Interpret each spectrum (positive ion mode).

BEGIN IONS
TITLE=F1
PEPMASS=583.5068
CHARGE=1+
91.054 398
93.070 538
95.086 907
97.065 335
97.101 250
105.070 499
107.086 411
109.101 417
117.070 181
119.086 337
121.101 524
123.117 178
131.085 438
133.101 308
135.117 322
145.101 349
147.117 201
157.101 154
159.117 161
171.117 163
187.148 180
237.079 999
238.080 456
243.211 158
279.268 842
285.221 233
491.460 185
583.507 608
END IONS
Tentative composition C39H67O3+. Elutes at 2790 s.
Assigned peaks: 91.054 C7H7+ | 93.070 C7H9+ | 95.086 C7H11+ | 97.065 C6H9O+ | 97.101 C7H13+ | 105.070 C8H9+ | 107.086 C8H11+ | 109.101 C8H13+ | 117.070 C9H9+ | 119.086 C9H11+ | 121.101 C9H13+ | 123.117 C9H15+ | 131.085 C10H11+ | 133.101 C10H13+ | 135.117 C10H15+ | 145.101 C11H13+ | 147.117 C11H15+ | 157.101 C12H13+ | 159.117 C12H15+ | 171.117 C13H15+ | 187.148 C14H19+ | 243.211 C18H27+ | 279.268 C19H35O+ | 285.221 C20H29O+ | 491.460 C36H59+ | 583.507 C39H67O3+ (precursor)

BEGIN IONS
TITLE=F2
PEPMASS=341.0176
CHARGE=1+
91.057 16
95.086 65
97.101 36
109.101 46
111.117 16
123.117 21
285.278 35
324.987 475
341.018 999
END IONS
Formula candidates: C10H15O9P2+, score 0.52. The first would be C10H14O9P2 as [M+H]+. Assuming C10H15O9P2+: peaks explained: 324.987 C9H11O9P2+, 123.117 C9H15+, 109.101 C8H13+, 97.101 C7H13+, 95.086 C7H11+. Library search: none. Elutes at 2855 s.

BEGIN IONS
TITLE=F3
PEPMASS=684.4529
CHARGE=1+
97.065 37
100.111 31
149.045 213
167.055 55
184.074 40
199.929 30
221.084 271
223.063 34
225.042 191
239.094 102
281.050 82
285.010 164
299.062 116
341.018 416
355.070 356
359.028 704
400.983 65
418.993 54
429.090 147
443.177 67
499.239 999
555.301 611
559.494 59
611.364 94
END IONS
Reads as siloxane background ion. Elutes at 2823 s.

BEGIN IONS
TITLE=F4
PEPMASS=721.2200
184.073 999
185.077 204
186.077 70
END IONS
Formula candidates: C34H38N2NaO14+, score 0.15. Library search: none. Elutes at 2855 s.

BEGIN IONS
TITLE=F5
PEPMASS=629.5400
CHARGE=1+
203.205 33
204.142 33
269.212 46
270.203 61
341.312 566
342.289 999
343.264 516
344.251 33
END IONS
Tentative composition C41H71O4+. What was isolated is the M+2 isotope of that ion. Elutes at 2844 s.

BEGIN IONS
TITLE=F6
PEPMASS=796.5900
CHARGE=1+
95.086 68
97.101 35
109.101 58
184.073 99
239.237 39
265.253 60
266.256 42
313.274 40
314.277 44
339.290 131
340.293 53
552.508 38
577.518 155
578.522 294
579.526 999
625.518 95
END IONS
By mass alone: 109.101 C8H13+, 95.086 C7H11+. No confident formula. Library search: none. Elutes at 2833 s.

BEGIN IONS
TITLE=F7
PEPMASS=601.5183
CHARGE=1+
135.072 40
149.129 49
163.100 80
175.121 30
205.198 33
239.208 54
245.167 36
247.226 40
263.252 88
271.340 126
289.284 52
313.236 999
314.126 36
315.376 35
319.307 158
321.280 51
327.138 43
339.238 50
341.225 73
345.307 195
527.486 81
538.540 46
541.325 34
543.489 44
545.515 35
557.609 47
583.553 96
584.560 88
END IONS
C39H69O4+; most likely C39H70O5 as [M+H-H2O]+. No structure assigned. Class: Glycerolipids. A better scan would help confirm this. Elutes at 2714 s.
Assigned peaks: 247.226 C14H31O3+ | 313.236 C18H33O4+ | 321.280 C21H37O2+

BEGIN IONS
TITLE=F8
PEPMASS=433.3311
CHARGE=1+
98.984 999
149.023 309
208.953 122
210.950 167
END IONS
Tentative composition C27H45O4+. A better scan would help confirm this. Much of the strong signal is not assigned to this ion. Elutes at 2738 s.

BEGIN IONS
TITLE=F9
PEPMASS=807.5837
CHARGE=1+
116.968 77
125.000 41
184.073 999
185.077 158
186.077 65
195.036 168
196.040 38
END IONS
Probably PC 34:2;O2, C42H80NO10P, as [M+NH4]+. Elutes at 2819 s.
Assigned peaks: 125.000 C2H6O4P+ | 184.073 C5H15NO4P+

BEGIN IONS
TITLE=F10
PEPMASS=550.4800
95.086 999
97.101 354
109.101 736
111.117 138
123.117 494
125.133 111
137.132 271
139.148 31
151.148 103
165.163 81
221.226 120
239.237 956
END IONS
By mass alone: 165.163 C12H21+, 151.148 C11H19+, 137.132 C10H17+, 125.133 C9H17+, 123.117 C9H15+, 111.117 C8H15+, 109.101 C8H13+, 97.101 C7H13+, 95.086 C7H11+. Formula candidates: C34H64NO4+, score 0.47. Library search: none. Elutes at 2806 s.

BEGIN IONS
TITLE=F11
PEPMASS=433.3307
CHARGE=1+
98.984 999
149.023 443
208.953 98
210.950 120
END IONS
Tentative composition C27H45O4+. Much of the strong signal is not assigned to this ion. Elutes at 2801 s.

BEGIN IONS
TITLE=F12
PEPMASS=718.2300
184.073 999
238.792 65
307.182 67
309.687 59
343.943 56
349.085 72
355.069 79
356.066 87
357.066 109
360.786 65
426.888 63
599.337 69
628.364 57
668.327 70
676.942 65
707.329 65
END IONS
Formula candidates: C27H45NO19P+, score 0.23. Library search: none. Elutes at 2839 s.

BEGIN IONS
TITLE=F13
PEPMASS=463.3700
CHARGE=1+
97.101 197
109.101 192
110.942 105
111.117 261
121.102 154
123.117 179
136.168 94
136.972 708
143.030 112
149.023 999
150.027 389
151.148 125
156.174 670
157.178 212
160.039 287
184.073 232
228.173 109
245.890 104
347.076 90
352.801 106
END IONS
By mass alone: 156.174 C10H22N+, 151.148 C11H19+, 123.117 C9H15+, 121.102 C9H13+, 111.117 C8H15+, 109.101 C8H13+, 97.101 C7H13+. No confident formula. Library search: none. Elutes at 2709 s.

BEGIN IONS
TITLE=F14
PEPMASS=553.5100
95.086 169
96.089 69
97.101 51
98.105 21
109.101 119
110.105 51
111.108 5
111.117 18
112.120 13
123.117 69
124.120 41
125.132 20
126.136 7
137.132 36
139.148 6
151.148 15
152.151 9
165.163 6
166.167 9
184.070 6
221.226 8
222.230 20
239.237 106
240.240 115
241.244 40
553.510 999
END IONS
By mass alone: 151.148 C11H19+, 137.132 C10H17+, 125.132 C9H17+, 123.117 C9H15+, 111.117 C8H15+, 109.101 C8H13+, 97.101 C7H13+, 95.086 C7H11+. No confident formula. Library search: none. Elutes at 2793 s.

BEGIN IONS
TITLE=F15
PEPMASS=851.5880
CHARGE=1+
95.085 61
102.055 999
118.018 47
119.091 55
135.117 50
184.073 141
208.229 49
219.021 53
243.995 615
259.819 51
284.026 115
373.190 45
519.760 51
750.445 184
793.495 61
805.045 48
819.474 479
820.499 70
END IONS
By mass alone: 135.117 C10H15+, 102.055 C4H8NO2+, 95.085 C7H11+. No confident formula. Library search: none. Elutes at 2706 s.

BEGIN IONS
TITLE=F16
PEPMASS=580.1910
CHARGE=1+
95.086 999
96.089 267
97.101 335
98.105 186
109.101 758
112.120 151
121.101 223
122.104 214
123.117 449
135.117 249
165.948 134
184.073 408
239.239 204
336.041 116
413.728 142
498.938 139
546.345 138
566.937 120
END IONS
By mass alone: 135.117 C10H15+, 123.117 C9H15+, 121.101 C9H13+, 109.101 C8H13+, 97.101 C7H13+, 95.086 C7H11+. No confident formula. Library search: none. Elutes at 2737 s.

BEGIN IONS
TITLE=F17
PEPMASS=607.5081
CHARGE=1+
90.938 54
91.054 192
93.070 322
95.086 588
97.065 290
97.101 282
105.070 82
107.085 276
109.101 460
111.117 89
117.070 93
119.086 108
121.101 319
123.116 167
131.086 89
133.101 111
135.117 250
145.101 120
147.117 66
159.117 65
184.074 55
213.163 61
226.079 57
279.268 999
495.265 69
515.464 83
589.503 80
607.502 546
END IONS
Formula candidates: C41H67O3+, score 0.86. The first would be C41H66O3 as [M+H]+. Assuming C41H67O3+: fragment formulas: 279.268 C19H35O+, 213.163 C16H21+, 159.117 C12H15+, 147.117 C11H15+, 145.101 C11H13+, 135.117 C10H15+, 133.101 C10H13+, 131.086 C10H11+, 123.116 C9H15+, 121.101 C9H13+, 119.086 C9H11+, 117.070 C9H9+, 111.117 C8H15+, 109.101 C8H13+, 107.085 C8H11+, 105.070 C8H9+, 97.101 C7H13+, 97.065 C6H9O+, 95.086 C7H11+, 93.070 C7H9+, 91.054 C7H7+. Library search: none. Elutes at 2716 s.

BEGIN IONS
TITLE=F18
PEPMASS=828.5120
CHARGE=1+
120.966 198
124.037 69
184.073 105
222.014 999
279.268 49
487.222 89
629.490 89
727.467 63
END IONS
Tentative composition C45H76NNaO9P+. Elutes at 2718 s.
Assigned peaks: 124.037 C4H7NNaO2+ | 222.014 C4H10NNaO6P+ | 279.268 C19H35O+ | 487.222 C25H37NaO6P+

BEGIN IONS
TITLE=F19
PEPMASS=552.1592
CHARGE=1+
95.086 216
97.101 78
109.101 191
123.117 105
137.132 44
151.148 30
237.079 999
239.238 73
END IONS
By mass alone: 123.117 C9H15+, 109.101 C8H13+, 97.101 C7H13+, 95.086 C7H11+. Formula candidates: C20H31N3O13P+, score 0.20. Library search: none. Elutes at 2728 s.

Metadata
Species: Mus musculus
Instrument: LTQ Orbitrap Velos
Preparation in this study: MPLEx chloroform/methanol extraction of homogenized lung; lipid (organic) phase analyzed by LC-MS/MS on LTQ Orbitrap Velos, positive mode.
This injection: time: 1 days; material: lung; method: lipidomics LC-MS/MS positive mode, LTQ Orbitrap Velos
Data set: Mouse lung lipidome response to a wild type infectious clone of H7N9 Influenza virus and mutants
Keywords: omics, lipidomics, H7N9
